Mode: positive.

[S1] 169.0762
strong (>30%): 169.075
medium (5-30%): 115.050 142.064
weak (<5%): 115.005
Ion formula C11H9N2+; adduct and structure open. This scan alone may not settle the call. Observed at 2.5 min.

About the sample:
Source given for the study: animalia
Instrument: maXis
Preparation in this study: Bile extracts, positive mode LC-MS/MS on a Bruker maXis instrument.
Method: positive mode LC-MS/MS, maXis
Material: bile
Data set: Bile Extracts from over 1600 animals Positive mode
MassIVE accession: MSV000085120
